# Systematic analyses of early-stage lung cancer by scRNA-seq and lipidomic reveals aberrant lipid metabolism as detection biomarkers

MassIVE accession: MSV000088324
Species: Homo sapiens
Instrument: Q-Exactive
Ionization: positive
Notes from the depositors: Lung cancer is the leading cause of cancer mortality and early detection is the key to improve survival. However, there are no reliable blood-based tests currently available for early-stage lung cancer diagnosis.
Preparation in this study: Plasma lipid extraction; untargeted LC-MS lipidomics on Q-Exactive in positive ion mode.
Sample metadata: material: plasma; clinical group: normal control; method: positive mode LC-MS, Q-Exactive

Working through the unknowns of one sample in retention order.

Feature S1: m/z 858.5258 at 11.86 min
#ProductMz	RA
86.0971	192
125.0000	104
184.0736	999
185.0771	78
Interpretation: Ion formula probably C46H78NNaO10P+. Another ion of the same compound would help confirm this.
Fragment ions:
  86.0971: C5H12N+

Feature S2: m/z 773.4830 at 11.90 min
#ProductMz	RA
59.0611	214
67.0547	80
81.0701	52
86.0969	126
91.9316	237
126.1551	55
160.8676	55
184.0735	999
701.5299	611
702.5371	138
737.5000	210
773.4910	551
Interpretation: By mass alone: 86.0969 C5H12N+, 81.0701 C6H9+, 67.0547 C5H7+, 59.0611 C2H7N2+.

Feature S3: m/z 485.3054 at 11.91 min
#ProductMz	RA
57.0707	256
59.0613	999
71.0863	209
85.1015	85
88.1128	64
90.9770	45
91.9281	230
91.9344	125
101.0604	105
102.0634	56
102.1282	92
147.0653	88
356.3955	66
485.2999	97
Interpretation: By mass alone: 102.1282 C6H16N+, 88.1128 C5H14N+, 85.1015 C6H13+, 71.0863 C5H11+, 59.0613 C2H7N2+, 57.0707 C4H9+. Candidate ion formulas, none certain: C25H45N2O5S+ (69% of fragment height).

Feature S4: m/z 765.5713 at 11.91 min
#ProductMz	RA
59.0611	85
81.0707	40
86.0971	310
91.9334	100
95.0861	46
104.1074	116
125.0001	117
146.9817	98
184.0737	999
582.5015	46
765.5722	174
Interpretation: By mass alone: 104.1074 C5H14NO+, 86.0971 C5H12N+, 59.0611 C2H7N2+.

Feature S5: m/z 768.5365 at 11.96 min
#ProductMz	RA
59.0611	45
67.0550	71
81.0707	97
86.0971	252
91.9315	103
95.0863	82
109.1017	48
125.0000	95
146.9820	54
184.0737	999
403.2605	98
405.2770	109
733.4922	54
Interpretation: By mass alone: 95.0863 C7H11+, 86.0971 C5H12N+, 81.0707 C6H9+, 67.0550 C5H7+.

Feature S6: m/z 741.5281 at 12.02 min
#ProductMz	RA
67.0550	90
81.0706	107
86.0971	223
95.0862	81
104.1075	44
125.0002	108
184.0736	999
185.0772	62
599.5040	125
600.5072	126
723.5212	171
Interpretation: Ion formula probably C41H75NO8P+. The selected precursor is its M+1 isotope peak.

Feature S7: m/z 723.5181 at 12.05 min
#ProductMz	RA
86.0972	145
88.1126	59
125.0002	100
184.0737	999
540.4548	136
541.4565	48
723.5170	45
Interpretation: By mass alone: 88.1126 C5H14N+, 86.0972 C5H12N+.

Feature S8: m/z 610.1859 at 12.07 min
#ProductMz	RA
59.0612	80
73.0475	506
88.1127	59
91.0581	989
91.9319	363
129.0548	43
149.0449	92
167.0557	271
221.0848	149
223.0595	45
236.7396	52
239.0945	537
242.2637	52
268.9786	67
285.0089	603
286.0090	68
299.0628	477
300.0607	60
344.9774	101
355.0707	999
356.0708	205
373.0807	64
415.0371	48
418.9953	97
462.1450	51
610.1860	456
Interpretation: Reads as siloxane background ion.

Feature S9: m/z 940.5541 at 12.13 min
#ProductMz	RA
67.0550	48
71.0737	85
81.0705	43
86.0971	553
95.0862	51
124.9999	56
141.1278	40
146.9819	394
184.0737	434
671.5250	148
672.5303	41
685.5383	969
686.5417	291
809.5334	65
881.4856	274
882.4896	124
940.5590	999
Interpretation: Losses from the precursor: C3H9N to 881.4856. By mass alone: 95.0862 C7H11+, 86.0971 C5H12N+, 67.0550 C5H7+.

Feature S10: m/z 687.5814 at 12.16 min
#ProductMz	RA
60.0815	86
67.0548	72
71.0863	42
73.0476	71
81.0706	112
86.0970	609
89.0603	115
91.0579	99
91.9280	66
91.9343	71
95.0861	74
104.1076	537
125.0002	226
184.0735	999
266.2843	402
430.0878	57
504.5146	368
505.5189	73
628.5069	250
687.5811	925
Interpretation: Ion formula probably C39H80N2O5P+.
Fragment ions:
  60.0815: C3H10N+
  67.0548: C5H7+
  71.0863: C5H11+
  81.0706: C6H9+
  86.0970: C5H12N+
  95.0861: C7H11+
  104.1076: C5H14NO+
  125.0002: C2H6O4P+
  266.2843: C18H36N+
  504.5146: C34H66NO+
  628.5069: C36H71NO5P+
  687.5811: precursor

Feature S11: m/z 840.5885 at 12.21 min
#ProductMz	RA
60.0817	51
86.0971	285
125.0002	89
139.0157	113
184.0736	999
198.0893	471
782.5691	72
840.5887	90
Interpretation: Ion formula probably C45H83N3O9P+.
Fragment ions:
  60.0817: C3H10N+
  86.0971: C5H12N+
  125.0002: C2H6O4P+
  139.0157: C3H8O4P+
  782.5691: C44H81NO8P+
  840.5887: precursor

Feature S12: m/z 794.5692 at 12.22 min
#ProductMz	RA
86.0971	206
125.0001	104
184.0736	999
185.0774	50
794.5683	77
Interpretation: Ion formula probably C45H81NO8P+.
Fragment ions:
  86.0971: C5H12N+
  125.0001: C2H6O4P+
  794.5683: precursor

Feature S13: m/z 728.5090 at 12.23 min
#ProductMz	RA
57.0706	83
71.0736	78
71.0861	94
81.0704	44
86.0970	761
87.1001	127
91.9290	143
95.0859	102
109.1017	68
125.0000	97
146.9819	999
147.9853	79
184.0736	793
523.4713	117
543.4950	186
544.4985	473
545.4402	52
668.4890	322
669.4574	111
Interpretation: Losses from the precursor: C2H4O2 to 668.4890. By mass alone: 109.1017 C8H13+, 95.0859 C7H11+, 86.0970 C5H12N+, 71.0861 C5H11+, 57.0706 C4H9+.

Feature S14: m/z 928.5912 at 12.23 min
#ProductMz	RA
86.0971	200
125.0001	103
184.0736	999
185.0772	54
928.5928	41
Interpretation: Ion formula probably C49H87NO13P+. Another ion of the same compound would help confirm this.
Fragment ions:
  86.0971: C5H12N+
  125.0001: C2H6O4P+
  928.5928: precursor

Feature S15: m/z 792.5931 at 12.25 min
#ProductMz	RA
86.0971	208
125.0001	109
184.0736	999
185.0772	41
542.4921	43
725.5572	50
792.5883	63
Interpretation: Likely the lipid PC O-38:6 (C46H82NO7P, [M+H]+).
Fragment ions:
  86.0971: C5H12N+
  125.0001: C2H6O4P+
  792.5883: precursor

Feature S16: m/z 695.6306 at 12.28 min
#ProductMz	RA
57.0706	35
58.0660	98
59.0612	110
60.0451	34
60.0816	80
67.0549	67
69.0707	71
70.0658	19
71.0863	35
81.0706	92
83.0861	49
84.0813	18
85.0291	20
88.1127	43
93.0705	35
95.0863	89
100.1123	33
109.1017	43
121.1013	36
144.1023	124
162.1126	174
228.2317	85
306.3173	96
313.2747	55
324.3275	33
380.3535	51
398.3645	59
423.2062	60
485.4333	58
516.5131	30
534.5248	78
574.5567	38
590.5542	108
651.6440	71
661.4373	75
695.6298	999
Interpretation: Ion formula probably C42H83N2O5+.
Fragment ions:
  57.0706: C4H9+
  58.0660: C3H8N+
  59.0612: C2H7N2+
  60.0451: C2H6NO+
  60.0816: C3H10N+
  67.0549: C5H7+
  69.0707: C5H9+
  70.0658: C4H8N+
  71.0863: C5H11+
  81.0706: C6H9+
  83.0861: C6H11+
  84.0813: C5H10N+
  85.0291: C4H5O2+
  88.1127: C5H14N+
  93.0705: C7H9+
  95.0863: C7H11+
  100.1123: C6H14N+
  109.1017: C8H13+
  121.1013: C9H13+
  144.1023: C7H14NO2+
  162.1126: C7H16NO3+
  228.2317: C14H30NO+
  306.3173: C21H40N+
  313.2747: C19H37O3+
  324.3275: C21H42NO+
  380.3535: C24H46NO2+
  398.3645: C24H48NO3+
  485.4333: C28H57N2O4+
  516.5131: C35H66NO+
  534.5248: C35H68NO2+
  574.5567: C38H72NO2+
  590.5542: C38H72NO3+
  651.6440: C41H83N2O3+
  695.6298: precursor
